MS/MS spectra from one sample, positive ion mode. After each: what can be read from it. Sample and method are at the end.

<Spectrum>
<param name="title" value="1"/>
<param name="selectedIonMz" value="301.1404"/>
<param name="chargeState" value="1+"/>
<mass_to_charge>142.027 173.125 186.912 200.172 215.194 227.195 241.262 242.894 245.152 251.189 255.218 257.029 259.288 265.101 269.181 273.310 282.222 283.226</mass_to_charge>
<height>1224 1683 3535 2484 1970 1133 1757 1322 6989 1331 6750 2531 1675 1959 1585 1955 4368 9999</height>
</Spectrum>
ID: Best ion formula, uncertain: C16H22NaO4+. RT = 5.3 min

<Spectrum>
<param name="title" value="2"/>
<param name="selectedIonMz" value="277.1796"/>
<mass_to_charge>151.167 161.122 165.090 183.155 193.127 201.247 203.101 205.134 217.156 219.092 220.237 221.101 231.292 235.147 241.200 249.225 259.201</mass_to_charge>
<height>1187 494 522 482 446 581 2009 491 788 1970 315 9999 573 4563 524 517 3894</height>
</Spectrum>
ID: Composition C17H25O3+; not identified further. A better scan would help confirm this. Some main peaks are unassigned, so the spectrum may be mixed. RT = 5.4 min

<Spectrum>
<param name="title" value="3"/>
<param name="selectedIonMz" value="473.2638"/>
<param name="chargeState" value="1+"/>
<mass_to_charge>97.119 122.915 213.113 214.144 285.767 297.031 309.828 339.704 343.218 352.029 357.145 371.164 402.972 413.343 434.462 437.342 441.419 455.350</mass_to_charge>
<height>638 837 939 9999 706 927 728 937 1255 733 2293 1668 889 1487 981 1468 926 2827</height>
<assignment>"" "" "C11H17O4+" "C11H20NO3+" "" "" "" "" "" "" "C19H21N2O5+" "" "" "" "" "" "" ""</assignment>
</Spectrum>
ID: Best ion formula, uncertain: C26H37N2O6+. Class: Carboxylic acids and derivatives. A better scan would help confirm this. RT = 5.4 min

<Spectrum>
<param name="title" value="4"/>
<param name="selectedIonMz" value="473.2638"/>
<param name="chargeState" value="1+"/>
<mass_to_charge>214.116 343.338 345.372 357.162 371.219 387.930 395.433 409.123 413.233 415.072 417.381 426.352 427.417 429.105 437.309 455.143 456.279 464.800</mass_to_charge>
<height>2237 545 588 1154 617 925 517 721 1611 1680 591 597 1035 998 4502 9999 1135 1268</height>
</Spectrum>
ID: Best ion formula, uncertain: C26H37N2O6+. A better scan would help confirm this. Some main peaks are unassigned, so the spectrum may be mixed. RT = 5.4 min

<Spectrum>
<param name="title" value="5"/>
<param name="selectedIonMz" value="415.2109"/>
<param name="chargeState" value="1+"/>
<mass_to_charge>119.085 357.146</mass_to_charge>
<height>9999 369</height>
<assignment>"C9H11+" ""</assignment>
</Spectrum>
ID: Best ion formula, uncertain: C24H31O6+. RT = 5.4 min.
Ranked candidates for C24H32O7 [M+H-H2O]+: Schizandrin, COc1cc2c(c(OC)c1OC)-c1c(cc(OC)c(OC)c1OC)CC(C)(O)C(C)C2, p=27% | other, p=73%

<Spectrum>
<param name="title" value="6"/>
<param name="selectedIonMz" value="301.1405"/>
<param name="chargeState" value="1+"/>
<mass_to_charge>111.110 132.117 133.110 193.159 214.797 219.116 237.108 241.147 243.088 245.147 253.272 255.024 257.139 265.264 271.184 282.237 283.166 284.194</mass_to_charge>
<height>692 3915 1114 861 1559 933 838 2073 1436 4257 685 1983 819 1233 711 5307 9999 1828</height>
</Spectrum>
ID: Best ion formula, uncertain: C16H22NaO4+. A better scan would help confirm this. RT = 5.6 min

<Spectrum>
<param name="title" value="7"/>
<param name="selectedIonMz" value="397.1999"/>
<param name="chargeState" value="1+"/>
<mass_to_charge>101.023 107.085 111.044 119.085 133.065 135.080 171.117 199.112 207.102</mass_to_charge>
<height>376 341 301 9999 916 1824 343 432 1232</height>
<assignment>"" "" "" "C9H11+" "C9H9O+" "C9H11O+" "" "C14H15O+" "C12H15O3+"</assignment>
</Spectrum>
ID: Ion C24H29O5+, likely [M+H]+ of C24H28O5; structure open. RT = 5.7 min

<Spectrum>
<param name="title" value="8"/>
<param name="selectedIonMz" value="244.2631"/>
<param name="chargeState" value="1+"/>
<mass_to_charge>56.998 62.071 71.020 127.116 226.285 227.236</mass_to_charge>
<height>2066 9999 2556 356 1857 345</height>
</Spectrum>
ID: Best ion formula, uncertain: C15H34NO+. Some main peaks are unassigned, so the spectrum may be mixed. RT = 5.8 min

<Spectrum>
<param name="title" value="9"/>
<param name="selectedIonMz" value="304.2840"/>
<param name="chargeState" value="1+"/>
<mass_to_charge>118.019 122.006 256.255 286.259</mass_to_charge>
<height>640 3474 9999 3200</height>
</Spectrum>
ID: Best ion formula, uncertain: C17H38NO3+. A better scan would help confirm this. Some main peaks are unassigned, so the spectrum may be mixed. RT = 5.9 min

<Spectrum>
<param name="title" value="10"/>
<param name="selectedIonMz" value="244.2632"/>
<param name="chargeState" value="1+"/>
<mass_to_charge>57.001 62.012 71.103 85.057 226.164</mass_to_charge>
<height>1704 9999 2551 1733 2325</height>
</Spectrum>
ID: Best ion formula, uncertain: C15H34NO+. Some main peaks are unassigned, so the spectrum may be mixed. RT = 6.0 min

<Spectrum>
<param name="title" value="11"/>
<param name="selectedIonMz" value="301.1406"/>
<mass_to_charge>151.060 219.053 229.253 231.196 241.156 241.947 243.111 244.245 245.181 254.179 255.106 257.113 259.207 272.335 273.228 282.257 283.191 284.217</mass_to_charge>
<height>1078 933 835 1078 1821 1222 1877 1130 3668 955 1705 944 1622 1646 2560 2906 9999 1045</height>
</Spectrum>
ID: Best ion formula, uncertain: C16H22NaO4+. A better scan would help confirm this. RT = 6.0 min

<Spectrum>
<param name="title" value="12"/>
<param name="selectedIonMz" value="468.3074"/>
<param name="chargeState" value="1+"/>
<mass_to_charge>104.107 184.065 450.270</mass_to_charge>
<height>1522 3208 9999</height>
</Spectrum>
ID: Composition C22H47NO7P+; not identified further. RT = 6.1 min

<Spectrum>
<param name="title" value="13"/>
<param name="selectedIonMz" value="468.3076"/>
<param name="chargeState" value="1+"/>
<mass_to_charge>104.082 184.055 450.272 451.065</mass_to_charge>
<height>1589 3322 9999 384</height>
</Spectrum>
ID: Composition C22H47NO7P+; not identified further. Class: Glycerophospholipids. A better scan would help confirm this. RT = 6.2 min

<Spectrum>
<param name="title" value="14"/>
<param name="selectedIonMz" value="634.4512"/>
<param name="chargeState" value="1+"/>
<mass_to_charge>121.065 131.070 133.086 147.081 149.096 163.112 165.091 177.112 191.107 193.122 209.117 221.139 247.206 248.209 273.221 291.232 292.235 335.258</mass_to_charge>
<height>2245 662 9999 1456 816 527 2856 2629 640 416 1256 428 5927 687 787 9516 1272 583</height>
<assignment>"C8H9O+" "C6H11O3+" "C6H13O3+" "C10H11O+" "C10H13O+" "C11H15O+" "C10H13O2+" "C8H17O4+" "C12H15O2+" "C12H17O2+" "C12H17O3+" "C10H21O5+" "C17H27O+" "" "C19H29O+" "C19H31O2+" "" "C21H35O3+"</assignment>
</Spectrum>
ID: Tentatively Nonoxynol-9, CCCCCCCCCc1ccc(OCCOCCOCCOCCOCCOCCOCCOCCOCCO)cc1 (C33H60O10, [M+NH4]+). Class: Phenol ethers. RT = 6.3 min.
Ranked candidates for C33H60O10 [M+NH4]+: Nonoxynol-9, CCCCCCCCCc1ccc(OCCOCCOCCOCCOCCOCCOCCOCCOCCO)cc1, p=53% | CCC(C)CCC(CC)c1ccc(OCCOCCOCCOCCOCCOCCOCCOCCOCCO)cc1, p=7% | CCC(C)CC(C)(CC)c1ccc(OCCOCCOCCOCCOCCOCCOCCOCCOCCO)cc1, p=6% | CCCCCCC(C)(C)c1ccc(OCCOCCOCCOCCOCCOCCOCCOCCOCCO)cc1, p=5% | other, p=29%

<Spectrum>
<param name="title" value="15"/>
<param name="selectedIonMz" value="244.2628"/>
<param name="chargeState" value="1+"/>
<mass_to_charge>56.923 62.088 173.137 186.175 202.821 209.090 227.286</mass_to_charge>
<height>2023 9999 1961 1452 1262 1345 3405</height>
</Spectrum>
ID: Best ion formula, uncertain: C15H34NO+. Some main peaks are unassigned, so the spectrum may be mixed. RT = 6.4 min

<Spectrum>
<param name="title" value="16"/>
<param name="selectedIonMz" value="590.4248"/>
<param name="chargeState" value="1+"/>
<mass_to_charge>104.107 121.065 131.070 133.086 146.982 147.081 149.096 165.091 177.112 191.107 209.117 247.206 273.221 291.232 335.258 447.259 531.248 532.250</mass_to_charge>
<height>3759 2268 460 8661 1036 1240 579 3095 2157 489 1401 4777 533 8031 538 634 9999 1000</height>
<assignment>"" "C8H9O+" "C6H11O3+" "" "" "C10H11O+" "C10H13O+" "C10H13O2+" "" "C12H15O2+" "C12H17O3+" "C17H27O+" "C19H29O+" "C19H31O2+" "" "C22H39O9+" "" ""</assignment>
</Spectrum>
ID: Composition C31H60NO9+; not identified further. Class: Phenol ethers. RT = 6.4 min

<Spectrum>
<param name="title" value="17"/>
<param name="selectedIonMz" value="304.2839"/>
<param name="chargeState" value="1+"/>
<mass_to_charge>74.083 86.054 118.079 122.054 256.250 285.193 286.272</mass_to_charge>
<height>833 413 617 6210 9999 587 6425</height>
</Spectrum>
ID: Best ion formula, uncertain: C17H38NO3+. Some main peaks are unassigned, so the spectrum may be mixed. RT = 6.4 min

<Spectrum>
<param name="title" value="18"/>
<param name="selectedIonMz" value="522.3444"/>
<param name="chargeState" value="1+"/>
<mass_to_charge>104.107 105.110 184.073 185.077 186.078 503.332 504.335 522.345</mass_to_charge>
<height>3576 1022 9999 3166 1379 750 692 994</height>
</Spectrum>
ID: Likely the lipid LPC 18:2 (C26H50NO7P, [M+H]+). What was isolated is the M+2 isotope of that ion. RT = 6.7 min

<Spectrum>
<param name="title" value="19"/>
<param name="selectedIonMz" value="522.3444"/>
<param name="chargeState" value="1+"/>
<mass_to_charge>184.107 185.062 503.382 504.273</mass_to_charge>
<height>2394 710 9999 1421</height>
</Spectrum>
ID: Best ion formula, uncertain: C26H51NO7P+. What was isolated is the M+2 isotope of that ion. RT = 6.7 min

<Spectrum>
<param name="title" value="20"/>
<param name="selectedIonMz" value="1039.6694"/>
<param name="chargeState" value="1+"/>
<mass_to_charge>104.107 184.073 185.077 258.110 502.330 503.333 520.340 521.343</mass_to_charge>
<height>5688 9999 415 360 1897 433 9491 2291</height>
<assignment>"C5H14NO+" "C5H15NO4P+" "" "" "" "" "" ""</assignment>
</Spectrum>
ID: Best ion formula, uncertain: C52H101N2O14P2+. Class: Glycerophospholipids. RT = 6.7 min

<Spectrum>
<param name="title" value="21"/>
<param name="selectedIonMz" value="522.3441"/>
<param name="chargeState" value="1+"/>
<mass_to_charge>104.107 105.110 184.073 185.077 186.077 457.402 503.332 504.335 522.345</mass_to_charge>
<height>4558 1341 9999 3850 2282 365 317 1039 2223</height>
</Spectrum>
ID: Losses from the precursor: H2O to 504.335. Low-mass fragments fit 104.107 C5H14NO+. RT = 6.8 min

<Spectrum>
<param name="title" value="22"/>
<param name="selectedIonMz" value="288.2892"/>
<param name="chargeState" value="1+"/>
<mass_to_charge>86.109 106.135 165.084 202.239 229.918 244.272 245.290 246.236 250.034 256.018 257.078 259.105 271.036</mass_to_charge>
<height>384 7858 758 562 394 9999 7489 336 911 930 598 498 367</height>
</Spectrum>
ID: Composition C17H38NO2+; not identified further. A better scan would help confirm this. RT = 7.0 min

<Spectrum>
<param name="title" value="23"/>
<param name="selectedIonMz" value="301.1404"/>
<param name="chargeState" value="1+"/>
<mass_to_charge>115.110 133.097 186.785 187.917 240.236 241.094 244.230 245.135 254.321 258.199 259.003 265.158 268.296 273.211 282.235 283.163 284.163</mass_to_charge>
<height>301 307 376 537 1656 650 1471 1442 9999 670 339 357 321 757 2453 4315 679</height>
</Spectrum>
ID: Best ion formula, uncertain: C16H22NaO4+. A better scan would help confirm this. Some main peaks are unassigned, so the spectrum may be mixed. RT = 7.0 min

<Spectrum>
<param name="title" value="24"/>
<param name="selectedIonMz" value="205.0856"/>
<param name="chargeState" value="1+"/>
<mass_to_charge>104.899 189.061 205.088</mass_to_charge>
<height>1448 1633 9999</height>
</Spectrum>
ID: Best ion formula, uncertain: C12H13O3+. A better scan would help confirm this. RT = 7.0 min

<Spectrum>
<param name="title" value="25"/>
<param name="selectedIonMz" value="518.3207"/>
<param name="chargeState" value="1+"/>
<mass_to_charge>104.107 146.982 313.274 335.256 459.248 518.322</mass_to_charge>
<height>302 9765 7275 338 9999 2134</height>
<assignment>"" "C2H5NaO4P+" "C19H37O3+" "" "C21H41NaO7P+ (loss of C3H9N)" "C24H50NNaO7P+ (precursor)"</assignment>
</Spectrum>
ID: Tentatively the lipid LPC 16:0 (C24H50NO7P, [M+Na]+). RT = 7.1 min

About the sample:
Organism: Homo sapiens
This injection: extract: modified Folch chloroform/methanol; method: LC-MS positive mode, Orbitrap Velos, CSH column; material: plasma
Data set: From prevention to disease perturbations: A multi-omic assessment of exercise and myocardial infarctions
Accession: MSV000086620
